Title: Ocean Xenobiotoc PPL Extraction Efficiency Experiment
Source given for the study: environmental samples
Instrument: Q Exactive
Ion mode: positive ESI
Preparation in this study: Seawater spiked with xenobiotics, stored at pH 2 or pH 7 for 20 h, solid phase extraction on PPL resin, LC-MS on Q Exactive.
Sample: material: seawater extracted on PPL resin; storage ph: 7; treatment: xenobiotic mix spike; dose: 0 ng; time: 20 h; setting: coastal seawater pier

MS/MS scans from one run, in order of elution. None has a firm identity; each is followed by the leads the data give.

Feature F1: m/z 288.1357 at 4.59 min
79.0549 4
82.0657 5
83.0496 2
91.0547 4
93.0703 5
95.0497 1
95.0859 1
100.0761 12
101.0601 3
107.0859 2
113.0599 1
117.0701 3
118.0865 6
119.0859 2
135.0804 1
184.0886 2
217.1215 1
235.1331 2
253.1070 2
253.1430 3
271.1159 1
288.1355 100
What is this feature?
Small ions: 135.0804 C9H11O+, 119.0859 C9H11+, 118.0865 C5H12NO2+, 117.0701 C9H9+, 113.0599 C6H9O2+, 107.0859 C8H11+, 101.0601 C5H9O2+, 100.0761 C5H10NO+, 95.0859 C7H11+, 95.0497 C6H7O+, 93.0703 C7H9+, 91.0547 C7H7+, 83.0496 C5H7O+, 82.0657 C5H8N+, 79.0549 C6H7+. No confident formula. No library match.

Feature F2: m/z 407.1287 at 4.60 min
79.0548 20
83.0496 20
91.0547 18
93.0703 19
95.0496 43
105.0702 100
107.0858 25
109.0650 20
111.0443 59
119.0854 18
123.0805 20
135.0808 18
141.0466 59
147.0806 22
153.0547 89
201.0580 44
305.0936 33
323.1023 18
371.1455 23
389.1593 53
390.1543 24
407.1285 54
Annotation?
Likely calcium adduct ion: CaC15H29NO7S+. (p = 0.52)

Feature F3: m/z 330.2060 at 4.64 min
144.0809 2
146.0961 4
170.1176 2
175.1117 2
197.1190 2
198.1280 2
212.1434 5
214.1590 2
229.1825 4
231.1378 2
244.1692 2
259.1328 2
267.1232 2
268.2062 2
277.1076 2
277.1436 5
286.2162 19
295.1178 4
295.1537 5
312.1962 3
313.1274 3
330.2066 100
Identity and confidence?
Ion C20H28NO3+, likely [M+H]+ of C20H27NO3; structure open. (p = 0.77).
Peak formulas, by exact mass: 330.2066 C20H28NO3+ precursor; 312.1962 C20H26NO2+ (H2O lost); 286.2162 C19H28NO+ (CO2 lost); 268.2062 C19H26N+ (CH2O3 lost); 259.1328 C16H19O3+ (C4H9N lost); 244.1692 C16H22NO+ (C4H6O2 lost); 231.1378 C15H19O2+ (C5H9NO lost); 229.1825 C16H23N+•; 214.1590 C15H20N+; 212.1434 C15H18N+; 198.1280 C14H16N+; 175.1117 C12H15O+; 170.1176 C9H16NO2+; 146.0961 C10H12N+; 144.0809 C10H10N+

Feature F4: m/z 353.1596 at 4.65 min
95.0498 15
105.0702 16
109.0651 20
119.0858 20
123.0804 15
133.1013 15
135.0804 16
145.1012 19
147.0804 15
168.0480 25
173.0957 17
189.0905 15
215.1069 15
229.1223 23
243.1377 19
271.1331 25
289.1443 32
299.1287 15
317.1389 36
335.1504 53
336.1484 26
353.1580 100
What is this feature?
Precursor loses H2O to 335.1504, 2 H2O to 317.1389, 3 H2O to 299.1287, CH2O2 + H2O to 289.1443. Formula candidates: C18H25O7+ (76% of fragment height). The first would be C18H24O7 as [M+H]+. If C18H25O7+: assigned ions: 335.1504 C18H23O6+, 317.1389 C18H21O5+, 299.1287 C18H19O4+, 289.1443 C17H21O4+, 271.1331 C17H19O3+, 243.1377 C16H19O2+, 229.1223 C15H17O2+, 215.1069 C14H15O2+, 189.0905 C12H13O2+, 173.0957 C12H13O+, 147.0804 C10H11O+, 145.1012 C11H13+, 135.0804 C9H11O+, 119.0858 C9H11+, 109.0651 C7H9O+, 105.0702 C8H9+, 95.0498 C6H7O+. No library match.

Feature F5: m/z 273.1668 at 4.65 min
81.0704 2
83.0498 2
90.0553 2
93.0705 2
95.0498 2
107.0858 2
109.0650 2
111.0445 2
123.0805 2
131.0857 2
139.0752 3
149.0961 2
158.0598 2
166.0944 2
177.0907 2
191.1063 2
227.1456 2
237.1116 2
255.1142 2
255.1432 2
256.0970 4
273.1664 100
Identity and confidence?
Ion C12H26NaO5+, likely [M+Na]+ of C12H26O5; structure open. Class: Organooxygen compounds. This ion alone may not settle the call. (p = 0.93).
Peak formulas, by exact mass: 273.1664 C12H26NaO5+ precursor; 149.0961 C10H13O+; 139.0752 C8H11O2+; 131.0857 C10H11+; 111.0445 C6H7O2+; 109.0650 C7H9O+; 107.0858 C8H11+; 95.0498 C6H7O+; 93.0705 C7H9+; 83.0498 C5H7O+; 81.0704 C6H9+

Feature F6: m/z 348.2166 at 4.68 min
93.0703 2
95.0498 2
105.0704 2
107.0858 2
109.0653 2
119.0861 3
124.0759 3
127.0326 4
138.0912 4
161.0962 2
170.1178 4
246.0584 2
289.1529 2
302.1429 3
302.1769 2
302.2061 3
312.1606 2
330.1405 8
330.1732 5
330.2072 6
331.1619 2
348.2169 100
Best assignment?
Ion formula C20H30NO4+; adduct and structure open. (p = 0.95).
Peak formulas, by exact mass: 348.2169 C20H30NO4+ precursor; 330.2072 C20H28NO3+ (H2O lost); 170.1178 C9H16NO2+; 161.0962 C11H13O+; 138.0912 C8H12NO+; 124.0759 C7H10NO+; 119.0861 C9H11+; 109.0653 C7H9O+; 107.0858 C8H11+; 105.0704 C8H9+; 95.0498 C6H7O+; 93.0703 C7H9+

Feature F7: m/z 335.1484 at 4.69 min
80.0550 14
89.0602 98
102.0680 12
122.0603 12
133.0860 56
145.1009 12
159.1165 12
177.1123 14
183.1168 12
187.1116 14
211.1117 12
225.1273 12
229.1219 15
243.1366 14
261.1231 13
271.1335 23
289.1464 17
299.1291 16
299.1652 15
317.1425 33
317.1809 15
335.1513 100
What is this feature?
Ion C18H23O6+, likely [M+H]+ of C18H22O6; structure open. (p = 0.88).
Peak formulas, by exact mass: 335.1513 C18H23O6+ precursor; 299.1291 C18H19O4+ (2 H2O lost); 271.1335 C17H19O3+ (CH2O2 + H2O lost); 229.1219 C15H17O2+; 225.1273 C16H17O+; 211.1117 C15H15O+; 187.1116 C13H15O+; 183.1168 C14H15+; 177.1123 C8H17O4+; 159.1165 C12H15+; 145.1009 C11H13+; 89.0602 C4H9O2+

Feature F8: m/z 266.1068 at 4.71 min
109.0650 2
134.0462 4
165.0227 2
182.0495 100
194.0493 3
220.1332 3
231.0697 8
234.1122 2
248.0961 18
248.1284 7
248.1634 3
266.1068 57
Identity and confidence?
[M+H]+ of C11H15N5OS, probably CSc1nc(NCC=C(C)CO)c2[nH]cnc2n1. Class: Imidazopyrimidines. (p = 0.78).
Structure candidates for C11H15N5OS [M+H]+, most likely first: CSc1nc(NCC=C(C)CO)c2[nH]cnc2n1 (78%); not listed (22%)
Peak formulas, by exact mass: 266.1068 C11H16N5OS+ precursor; 248.0961 C11H14N5S+ (H2O lost); 231.0697 C11H11N4S+ (H2O + NH3 lost); 182.0495 C6H8N5S+ (C5H8O lost); 134.0462 C5H4N5+

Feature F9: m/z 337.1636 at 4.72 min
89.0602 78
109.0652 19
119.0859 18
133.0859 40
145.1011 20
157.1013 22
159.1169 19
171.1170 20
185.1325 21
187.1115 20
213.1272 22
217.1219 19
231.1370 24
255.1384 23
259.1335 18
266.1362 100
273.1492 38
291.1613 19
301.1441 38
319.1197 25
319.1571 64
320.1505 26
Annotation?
Precursor loses 2 H2O to 301.1441, CH2O2 + H2O to 273.1492, C6H12O6 to 157.1013. Small ions: 171.1170 C13H15+, 159.1169 C12H15+, 157.1013 C12H13+, 145.1011 C11H13+, 119.0859 C9H11+, 109.0652 C7H9O+, 89.0602 C4H9O2+. No confident formula. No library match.

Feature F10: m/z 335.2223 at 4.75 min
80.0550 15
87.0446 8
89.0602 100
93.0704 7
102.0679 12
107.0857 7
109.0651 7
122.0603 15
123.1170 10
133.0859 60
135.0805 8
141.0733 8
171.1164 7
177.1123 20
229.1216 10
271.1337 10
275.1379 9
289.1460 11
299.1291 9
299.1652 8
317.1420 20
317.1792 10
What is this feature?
Ion C20H31O4+, likely [M+H]+ of C20H30O4; structure open. (p = 0.76).
Peak formulas, by exact mass: 171.1164 C13H15+; 135.0805 C9H11O+; 123.1170 C9H15+; 109.0651 C7H9O+; 107.0857 C8H11+; 93.0704 C7H9+; 87.0446 C4H7O2+

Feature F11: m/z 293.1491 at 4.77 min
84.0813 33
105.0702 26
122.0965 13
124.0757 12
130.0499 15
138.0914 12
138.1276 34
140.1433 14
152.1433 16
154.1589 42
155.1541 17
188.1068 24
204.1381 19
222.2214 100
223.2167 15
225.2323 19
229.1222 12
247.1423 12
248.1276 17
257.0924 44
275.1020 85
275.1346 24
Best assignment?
Precursor loses CH3NO to 248.1276. Small ions: 152.1433 C10H18N+, 140.1433 C9H18N+, 138.1276 C9H16N+, 138.0914 C8H12NO+, 130.0499 C5H8NO3+, 124.0757 C7H10NO+, 122.0965 C8H12N+, 105.0702 C8H9+, 84.0813 C5H10N+. No confident formula. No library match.

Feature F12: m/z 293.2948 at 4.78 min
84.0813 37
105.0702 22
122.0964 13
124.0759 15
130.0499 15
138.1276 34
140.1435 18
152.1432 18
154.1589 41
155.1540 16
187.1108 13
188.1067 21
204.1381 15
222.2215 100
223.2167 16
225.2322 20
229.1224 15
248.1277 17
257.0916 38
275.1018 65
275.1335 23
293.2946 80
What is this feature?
Best ion formula, uncertain: C19H37N2+. (p = 0.83).
Peak formulas, by exact mass: 293.2946 C19H37N2+ precursor; 225.2322 C14H29N2+ (C5H8 lost); 223.2167 C14H27N2+ (C5H10 lost); 222.2215 C15H28N+ (C4H9N lost); 155.1540 C9H19N2+; 154.1589 C10H20N+; 152.1432 C10H18N+; 140.1435 C9H18N+; 138.1276 C9H16N+; 122.0964 C8H12N+; 105.0702 C8H9+; 84.0813 C5H10N+

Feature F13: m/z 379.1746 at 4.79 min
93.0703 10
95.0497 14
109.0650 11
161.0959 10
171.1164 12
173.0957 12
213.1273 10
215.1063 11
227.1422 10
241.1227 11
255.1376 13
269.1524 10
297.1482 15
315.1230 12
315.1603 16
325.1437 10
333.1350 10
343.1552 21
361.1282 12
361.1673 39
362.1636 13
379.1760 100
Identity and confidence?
Ion C20H27O7+, likely [M+H]+ of C20H26O7; structure open. (p = 0.93).
Peak formulas, by exact mass: 379.1760 C20H27O7+ precursor; 343.1552 C20H23O5+ (2 H2O lost); 333.1350 C18H21O6+ (C2H6O lost); 325.1437 C20H21O4+ (3 H2O lost); 315.1603 C19H23O4+ (CH2O2 + H2O lost); 315.1230 C18H19O5+ (C2H8O2 lost); 255.1376 C17H19O2+; 241.1227 C16H17O2+; 215.1063 C14H15O2+; 213.1273 C15H17O+; 173.0957 C12H13O+; 171.1164 C13H15+; 161.0959 C11H13O+; 109.0650 C7H9O+; 95.0497 C6H7O+; 93.0703 C7H9+

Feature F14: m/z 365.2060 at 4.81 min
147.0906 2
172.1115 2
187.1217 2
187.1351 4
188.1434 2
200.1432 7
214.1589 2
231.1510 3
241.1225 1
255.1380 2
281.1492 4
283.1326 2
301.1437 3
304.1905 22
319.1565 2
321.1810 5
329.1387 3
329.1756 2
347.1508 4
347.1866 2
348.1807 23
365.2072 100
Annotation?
Precursor loses NH3 to 348.1807. No confident formula. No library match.

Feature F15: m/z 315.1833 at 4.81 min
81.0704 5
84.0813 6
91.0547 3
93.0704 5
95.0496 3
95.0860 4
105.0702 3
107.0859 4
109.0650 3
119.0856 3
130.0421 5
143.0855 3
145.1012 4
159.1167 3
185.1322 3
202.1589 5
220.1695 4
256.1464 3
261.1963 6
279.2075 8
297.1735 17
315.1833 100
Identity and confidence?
Precursor loses H2O to 297.1735, HCl to 279.2075. Small ions: 159.1167 C12H15+, 145.1012 C11H13+, 143.0855 C11H11+, 119.0856 C9H11+, 109.0650 C7H9O+, 107.0859 C8H11+, 105.0702 C8H9+, 95.0860 C7H11+, 95.0496 C6H7O+, 93.0704 C7H9+, 91.0547 C7H7+, 84.0813 C5H10N+, 81.0704 C6H9+. Formula candidates: C16H28ClN2O2+ (96% of fragment height). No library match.
